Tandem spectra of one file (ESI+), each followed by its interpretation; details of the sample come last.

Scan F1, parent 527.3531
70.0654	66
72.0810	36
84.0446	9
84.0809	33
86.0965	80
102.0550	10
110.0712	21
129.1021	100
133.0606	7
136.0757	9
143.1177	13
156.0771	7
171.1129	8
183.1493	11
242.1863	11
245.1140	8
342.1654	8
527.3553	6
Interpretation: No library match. No formula scored well. Low-mass fragments fit 171.1129 C8H15N2O2+, 143.1177 C7H15N2O+, 136.0757 C8H10NO+, 110.0712 C5H8N3+, 102.0550 C4H8NO2+, 86.0965 C5H12N+, 84.0809 C5H10N+, 84.0446 C4H6NO+, 72.0810 C4H10N+, 70.0654 C4H8N+. It comes off at 126 s.

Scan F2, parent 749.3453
70.0653	100	C4H8N+
72.0812	9	C4H10N+
74.0604	15	C3H8NO+
86.0965	16	C5H12N+
120.0806	11	C8H10N+
130.0497	14	C5H8NO3+
141.1022	40	C7H13N2O+
147.0764	41	C5H11N2O3+
169.0968	84	C8H13N2O2+
186.1240	11	C8H16N3O2+
197.1290	9	C10H17N2O2+
201.0869	10	C8H13N2O4+
218.1136	51	C8H16N3O4+
235.1077	53	C12H15N2O3+
240.1342	41	C11H18N3O3+
357.9659	9
386.2029	70
412.2214	9
Interpretation: C33H49N8O12+; most likely C33H48N8O12 as [M+H]+. No structure assigned. Class: Polypeptides. Estimated probability 0.87. It comes off at 126 s.
Candidates for C33H48N8O12 [M+H]+, with the chance of each: CC(NC(=O)C(C)NC(=O)C1CCCN1C(=O)C(NC(=O)C(Cc1ccccc1)NC(=O)C(N)CC(=O)O)C(C)O)C(=O)NC(CCC(N)=O)C(=O)O (in silico), p=0.19 | none of these, p=0.81

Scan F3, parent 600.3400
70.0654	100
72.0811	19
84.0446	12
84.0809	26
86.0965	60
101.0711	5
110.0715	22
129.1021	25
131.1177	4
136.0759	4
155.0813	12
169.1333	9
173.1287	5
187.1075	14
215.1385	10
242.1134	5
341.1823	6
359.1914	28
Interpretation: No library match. No formula scored well. Low-mass fragments fit 173.1287 C8H17N2O2+, 155.0813 C7H11N2O2+, 110.0715 C5H8N3+, 101.0711 C4H9N2O+, 86.0965 C5H12N+, 84.0809 C5H10N+, 84.0446 C4H6NO+, 72.0811 C4H10N+, 70.0654 C4H8N+. It comes off at 126 s.

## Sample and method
Sample origin: Mus musculus
MS platform: Q Exactive
Material: duodenum
Extract: methanol-water (1:1)
Method: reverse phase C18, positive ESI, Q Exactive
Title: ABX 3D Mouse Plates 1-16
Repository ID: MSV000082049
